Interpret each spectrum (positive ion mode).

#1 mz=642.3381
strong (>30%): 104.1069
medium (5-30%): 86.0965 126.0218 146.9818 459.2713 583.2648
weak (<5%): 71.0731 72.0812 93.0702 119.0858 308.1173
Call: Best ion formula, uncertain: C30H54NNaO10P+. Likely class: Glycerophospholipids. Another ion of the same compound would help confirm this. Observed at 4.2 min.
Assigned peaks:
- m/z 583.2648 C27H45NaO10P+ (loss of C3H9N)
- m/z 146.9818 C2H5NaO4P+
- m/z 104.1069 C5H14NO+
- m/z 86.0965 C5H12N+

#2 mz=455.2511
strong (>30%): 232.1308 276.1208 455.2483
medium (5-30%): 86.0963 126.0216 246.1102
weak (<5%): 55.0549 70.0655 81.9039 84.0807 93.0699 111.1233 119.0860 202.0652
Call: Ranked ion formulas (unconfirmed): C24H36N2NaO5+, score 0.15. Low-mass fragments fit 119.0860 C9H11+, 93.0699 C7H9+, 86.0963 C5H12N+, 84.0807 C5H10N+, 70.0655 C4H8N+. Observed at 4.3 min.

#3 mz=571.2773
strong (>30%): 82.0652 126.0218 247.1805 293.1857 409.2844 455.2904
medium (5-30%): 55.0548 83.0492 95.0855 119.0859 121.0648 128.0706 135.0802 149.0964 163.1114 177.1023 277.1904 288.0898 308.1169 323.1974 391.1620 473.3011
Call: Ranked ion formulas (unconfirmed): C28H44ClN2O8+, score 0.09. Precursor loses H3PO4 to 473.3011. Low-mass fragments fit 163.1114 C11H15O+, 149.0964 C10H13O+, 135.0802 C9H11O+, 128.0706 C6H10NO2+, 121.0648 C8H9O+, 119.0859 C9H11+, 95.0855 C7H11+, 83.0492 C5H7O+, 82.0652 C5H8N+, 55.0548 C4H7+. Observed at 4.4 min.

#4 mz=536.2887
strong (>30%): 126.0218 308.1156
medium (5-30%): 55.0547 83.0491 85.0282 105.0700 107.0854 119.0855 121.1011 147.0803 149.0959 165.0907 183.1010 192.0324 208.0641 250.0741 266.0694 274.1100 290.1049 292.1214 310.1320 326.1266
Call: Best ion formula, uncertain: C25H46NO9S+. Observed at 4.5 min.
Assigned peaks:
- m/z 326.1266 C12H24NO7S+
- m/z 310.1320 C12H24NO6S+
- m/z 308.1156 C12H22NO6S+
- m/z 292.1214 C12H22NO5S+
- m/z 290.1049 C12H20NO5S+
- m/z 274.1100 C12H20NO4S+
- m/z 266.0694 C9H16NO6S+
- m/z 250.0741 C9H16NO5S+
- m/z 208.0641 C7H14NO4S+
- m/z 192.0324 C6H10NO4S+
- m/z 183.1010 C10H15O3+
- m/z 165.0907 C10H13O2+
- m/z 149.0959 C10H13O+
- m/z 147.0803 C10H11O+
- m/z 126.0218 C2H8NO3S+
- m/z 119.0855 C9H11+
- m/z 107.0854 C8H11+
- m/z 105.0700 C8H9+
- m/z 85.0282 C4H5O2+
- m/z 83.0491 C5H7O+
- m/z 55.0547 C4H7+

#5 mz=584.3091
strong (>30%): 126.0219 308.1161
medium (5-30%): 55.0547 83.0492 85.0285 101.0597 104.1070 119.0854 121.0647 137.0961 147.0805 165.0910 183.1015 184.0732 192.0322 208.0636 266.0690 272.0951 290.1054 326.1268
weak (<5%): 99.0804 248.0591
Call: Best ion formula, uncertain: C26H50NO11S+. Another ion of the same compound would help confirm this. Observed at 4.5 min.
Assigned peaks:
- m/z 326.1268 C12H24NO7S+
- m/z 308.1161 C12H22NO6S+
- m/z 290.1054 C12H20NO5S+
- m/z 272.0951 C12H18NO4S+
- m/z 266.0690 C9H16NO6S+
- m/z 248.0591 C9H14NO5S+
- m/z 208.0636 C7H14NO4S+
- m/z 192.0322 C6H10NO4S+
- m/z 184.0732 C9H12O4+•
- m/z 183.1015 C10H15O3+
- m/z 165.0910 C10H13O2+
- m/z 147.0805 C10H11O+
- m/z 137.0961 C9H13O+
- m/z 126.0219 C2H8NO3S+
- m/z 121.0647 C8H9O+
- m/z 119.0854 C9H11+
- m/z 104.1070 C5H14NO+
- m/z 101.0597 C5H9O2+
- m/z 99.0804 C6H11O+
- m/z 85.0285 C4H5O2+
- m/z 83.0492 C5H7O+
- m/z 55.0547 C4H7+

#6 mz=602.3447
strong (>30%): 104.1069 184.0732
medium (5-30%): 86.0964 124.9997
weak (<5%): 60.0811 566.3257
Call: Likely the lipid PC 22:4;O (C30H52NO9P, [M+H]+). Observed at 4.5 min.
Assigned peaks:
- m/z 566.3257 C30H49NO7P+ (loss of 2 H2O)
- m/z 184.0732 C5H15NO4P+
- m/z 124.9997 C2H6O4P+
- m/z 104.1069 C5H14NO+
- m/z 86.0964 C5H12N+

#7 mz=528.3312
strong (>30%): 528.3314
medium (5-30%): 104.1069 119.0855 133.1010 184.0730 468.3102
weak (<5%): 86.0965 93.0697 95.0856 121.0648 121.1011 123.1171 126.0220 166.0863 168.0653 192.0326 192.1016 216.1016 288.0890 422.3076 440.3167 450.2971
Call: Precursor loses C2H4O2 to 468.3102. Low-mass fragments fit 168.0653 C8H10NO3+, 166.0863 C9H12NO2+, 121.0648 C8H9O+, 119.0855 C9H11+, 104.1069 C5H14NO+, 95.0856 C7H11+, 93.0697 C7H9+, 86.0965 C5H12N+. Observed at 4.7 min.

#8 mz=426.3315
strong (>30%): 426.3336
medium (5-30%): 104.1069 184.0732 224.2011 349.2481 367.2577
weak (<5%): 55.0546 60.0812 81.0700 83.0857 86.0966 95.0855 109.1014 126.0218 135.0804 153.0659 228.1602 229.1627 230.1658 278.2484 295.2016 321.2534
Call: Precursor loses C3H9N to 367.2577. Low-mass fragments fit 153.0659 C7H9N2O2+, 135.0804 C9H11O+, 109.1014 C8H13+, 104.1069 C5H14NO+, 95.0855 C7H11+, 86.0966 C5H12N+, 83.0857 C6H11+, 81.0700 C6H9+, 60.0812 C3H10N+, 55.0546 C4H7+. Observed at 4.8 min.

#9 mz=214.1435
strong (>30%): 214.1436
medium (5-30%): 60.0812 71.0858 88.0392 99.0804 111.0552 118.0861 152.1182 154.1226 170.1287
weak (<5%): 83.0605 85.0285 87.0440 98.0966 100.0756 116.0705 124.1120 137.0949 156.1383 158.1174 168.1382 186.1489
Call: Ion C11H20NO3+, likely [M+H]+ of C11H19NO3; structure open. Observed at 4.9 min.
Assigned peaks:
- m/z 214.1436 C11H20NO3+ precursor
- m/z 186.1489 C10H20NO2+ (loss of CO)
- m/z 168.1382 C10H18NO+ (loss of CH2O2)
- m/z 158.1174 C8H16NO2+ (loss of C3H4O)
- m/z 156.1383 C9H18NO+ (loss of C2H2O2)
- m/z 154.1226 C9H16NO+ (loss of C2H4O2)
- m/z 124.1120 C8H14N+ (loss of C3H6O3)
- m/z 118.0861 C5H12NO2+ (loss of C6H8O)
- m/z 116.0705 C5H10NO2+ (loss of C6H10O)
- m/z 100.0756 C5H10NO+
- m/z 99.0804 C6H11O+
- m/z 98.0966 C6H12N+
- m/z 88.0392 C3H6NO2+
- m/z 87.0440 C4H7O2+
- m/z 85.0285 C4H5O2+
- m/z 71.0858 C5H11+
- m/z 60.0812 C3H10N+

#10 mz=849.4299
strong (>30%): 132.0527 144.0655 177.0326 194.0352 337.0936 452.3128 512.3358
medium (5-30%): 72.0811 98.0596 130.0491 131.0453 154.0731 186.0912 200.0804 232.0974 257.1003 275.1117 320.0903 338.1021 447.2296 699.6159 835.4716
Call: Low-mass fragments fit 144.0655 C6H10NO3+, 98.0596 C5H8NO+, 72.0811 C4H10N+. Observed at 4.9 min.

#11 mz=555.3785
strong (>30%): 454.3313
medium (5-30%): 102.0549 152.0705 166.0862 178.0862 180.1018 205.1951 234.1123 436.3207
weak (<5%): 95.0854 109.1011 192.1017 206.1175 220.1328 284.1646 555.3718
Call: Best ion formula, uncertain: C33H51N2O5+. Observed at 5.1 min.
Assigned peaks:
- m/z 454.3313 C29H44NO3+
- m/z 436.3207 C29H42NO2+
- m/z 234.1123 C13H16NO3+
- m/z 205.1951 C15H25+
- m/z 192.1017 C11H14NO2+
- m/z 180.1018 C10H14NO2+
- m/z 178.0862 C10H12NO2+
- m/z 166.0862 C9H12NO2+
- m/z 152.0705 C8H10NO2+
- m/z 102.0549 C4H8NO2+

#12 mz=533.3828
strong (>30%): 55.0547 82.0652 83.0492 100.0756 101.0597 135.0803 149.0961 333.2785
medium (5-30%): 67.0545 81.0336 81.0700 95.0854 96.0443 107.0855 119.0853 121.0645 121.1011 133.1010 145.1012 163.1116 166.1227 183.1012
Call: Low-mass fragments fit 166.1227 C10H16NO+, 163.1116 C11H15O+, 149.0961 C10H13O+, 145.1012 C11H13+, 135.0803 C9H11O+, 121.0645 C8H9O+, 119.0853 C9H11+, 107.0855 C8H11+, 101.0597 C5H9O2+, 100.0756 C5H10NO+, 96.0443 C5H6NO+, 95.0854 C7H11+, 83.0492 C5H7O+, 82.0652 C5H8N+, 81.0700 C6H9+, 81.0336 C5H5O+, 67.0545 C5H7+, 55.0547 C4H7+. Observed at 5.1 min.

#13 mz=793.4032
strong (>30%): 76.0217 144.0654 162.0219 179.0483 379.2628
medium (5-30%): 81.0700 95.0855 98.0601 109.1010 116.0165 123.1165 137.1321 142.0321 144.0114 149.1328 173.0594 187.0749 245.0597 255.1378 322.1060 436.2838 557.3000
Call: Low-mass fragments fit 149.1328 C11H17+, 144.0654 C6H10NO3+, 137.1321 C10H17+, 109.1010 C8H13+, 98.0601 C5H8NO+, 95.0855 C7H11+, 81.0700 C6H9+. Observed at 5.2 min.

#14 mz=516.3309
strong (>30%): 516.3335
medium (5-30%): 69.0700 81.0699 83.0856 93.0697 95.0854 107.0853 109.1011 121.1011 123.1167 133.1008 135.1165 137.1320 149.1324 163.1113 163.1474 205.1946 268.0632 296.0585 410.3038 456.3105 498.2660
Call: Best ion formula, uncertain: C30H46NO6+. Another ion of the same compound would help confirm this. Observed at 5.3 min.
Assigned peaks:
- m/z 516.3335 C30H46NO6+ precursor
- m/z 456.3105 C28H42NO4+ (loss of C2H4O2)
- m/z 410.3038 C27H40NO2+
- m/z 205.1946 C15H25+
- m/z 163.1474 C12H19+
- m/z 163.1113 C11H15O+
- m/z 149.1324 C11H17+
- m/z 137.1320 C10H17+
- m/z 109.1011 C8H13+
- m/z 107.0853 C8H11+
- m/z 95.0854 C7H11+
- m/z 93.0697 C7H9+
- m/z 83.0856 C6H11+
- m/z 81.0699 C6H9+
- m/z 69.0700 C5H9+

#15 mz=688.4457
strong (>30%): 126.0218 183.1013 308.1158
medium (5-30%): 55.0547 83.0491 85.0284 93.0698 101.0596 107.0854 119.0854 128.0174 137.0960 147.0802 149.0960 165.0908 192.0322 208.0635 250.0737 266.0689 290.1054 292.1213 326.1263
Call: Ranked ion formulas (unconfirmed): C36H66NO9S+, score 0.59. Assuming C36H66NO9S+: peaks explained: 326.1263 C12H24NO7S+, 308.1158 C12H22NO6S+, 292.1213 C12H22NO5S+, 290.1054 C12H20NO5S+, 266.0689 C9H16NO6S+, 250.0737 C9H16NO5S+, 208.0635 C7H14NO4S+, 192.0322 C6H10NO4S+, 183.1013 C10H15O3+, 165.0908 C10H13O2+, 149.0960 C10H13O+, 147.0802 C10H11O+, 137.0960 C9H13O+, 119.0854 C9H11+, 107.0854 C8H11+, 101.0596 C5H9O2+, 93.0698 C7H9+, 85.0284 C4H5O2+, 83.0491 C5H7O+, 55.0547 C4H7+. Observed at 5.5 min.

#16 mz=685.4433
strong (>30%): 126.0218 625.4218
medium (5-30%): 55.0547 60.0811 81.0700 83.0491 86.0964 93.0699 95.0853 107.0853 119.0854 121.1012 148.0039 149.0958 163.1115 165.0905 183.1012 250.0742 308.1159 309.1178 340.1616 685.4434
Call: Precursor loses C2H4O2 to 625.4218. Low-mass fragments fit 163.1115 C11H15O+, 149.0958 C10H13O+, 119.0854 C9H11+, 107.0853 C8H11+, 95.0853 C7H11+, 93.0699 C7H9+, 86.0964 C5H12N+, 83.0491 C5H7O+, 81.0700 C6H9+, 60.0811 C3H10N+, 55.0547 C4H7+. Observed at 5.7 min.

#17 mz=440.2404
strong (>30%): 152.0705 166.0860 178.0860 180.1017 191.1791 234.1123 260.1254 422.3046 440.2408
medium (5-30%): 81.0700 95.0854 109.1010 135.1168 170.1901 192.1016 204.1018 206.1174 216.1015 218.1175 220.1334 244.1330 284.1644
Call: Low-mass fragments fit 170.1901 C11H24N+, 152.0705 C8H10NO2+, 109.1010 C8H13+, 95.0854 C7H11+, 81.0700 C6H9+. Observed at 5.7 min.

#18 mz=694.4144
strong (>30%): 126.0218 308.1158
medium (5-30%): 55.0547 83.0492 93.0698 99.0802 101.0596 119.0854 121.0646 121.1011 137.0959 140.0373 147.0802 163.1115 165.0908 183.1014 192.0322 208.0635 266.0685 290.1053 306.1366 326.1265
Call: Low-mass fragments fit 163.1115 C11H15O+, 137.0959 C9H13O+, 121.0646 C8H9O+, 119.0854 C9H11+, 101.0596 C5H9O2+, 99.0802 C6H11O+, 93.0698 C7H9+, 83.0492 C5H7O+, 55.0547 C4H7+. Observed at 5.9 min.

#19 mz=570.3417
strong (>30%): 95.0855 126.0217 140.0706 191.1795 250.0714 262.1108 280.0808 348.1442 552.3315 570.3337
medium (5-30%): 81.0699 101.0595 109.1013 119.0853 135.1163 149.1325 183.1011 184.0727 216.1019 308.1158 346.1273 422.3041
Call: Precursor loses H2O to 552.3315. Low-mass fragments fit 149.1325 C11H17+, 140.0706 C7H10NO2+, 119.0853 C9H11+, 109.1013 C8H13+, 101.0595 C5H9O2+, 95.0855 C7H11+, 81.0699 C6H9+. Observed at 5.9 min.

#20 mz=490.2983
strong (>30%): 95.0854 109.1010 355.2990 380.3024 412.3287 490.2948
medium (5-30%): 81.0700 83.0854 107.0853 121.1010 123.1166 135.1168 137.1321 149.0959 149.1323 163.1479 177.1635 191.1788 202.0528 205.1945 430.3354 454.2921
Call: Low-mass fragments fit 163.1479 C12H19+, 149.1323 C11H17+, 149.0959 C10H13O+, 137.1321 C10H17+, 109.1010 C8H13+, 107.0853 C8H11+, 95.0854 C7H11+, 83.0854 C6H11+, 81.0700 C6H9+. Observed at 5.9 min.

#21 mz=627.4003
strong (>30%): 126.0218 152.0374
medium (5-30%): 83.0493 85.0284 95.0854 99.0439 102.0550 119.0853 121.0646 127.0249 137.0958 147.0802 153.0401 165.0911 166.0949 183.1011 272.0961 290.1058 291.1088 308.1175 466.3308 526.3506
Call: Best ion formula, uncertain: C36H55N2O7+. Observed at 6.0 min.
Assigned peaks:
- m/z 526.3506 C32H48NO5+
- m/z 466.3308 C30H44NO3+
- m/z 290.1058 C18H14N2O2+•
- m/z 183.1011 C10H15O3+
- m/z 165.0911 C10H13O2+
- m/z 147.0802 C10H11O+
- m/z 137.0958 C9H13O+
- m/z 121.0646 C8H9O+
- m/z 119.0853 C9H11+
- m/z 102.0550 C4H8NO2+
- m/z 99.0439 C5H7O2+
- m/z 95.0854 C7H11+
- m/z 85.0284 C4H5O2+
- m/z 83.0493 C5H7O+

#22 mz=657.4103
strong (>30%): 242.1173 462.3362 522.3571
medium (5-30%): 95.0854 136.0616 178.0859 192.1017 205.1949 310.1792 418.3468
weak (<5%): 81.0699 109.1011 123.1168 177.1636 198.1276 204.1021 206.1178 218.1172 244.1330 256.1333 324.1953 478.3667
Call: Ranked ion formulas (unconfirmed): C37H57N2O8+, score 0.30. Low-mass fragments fit 136.0616 C5H6N5+, 95.0854 C7H11+. Observed at 6.1 min.

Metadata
Source given for the study: environmental samples
Acquired on: Q Exactive
Method: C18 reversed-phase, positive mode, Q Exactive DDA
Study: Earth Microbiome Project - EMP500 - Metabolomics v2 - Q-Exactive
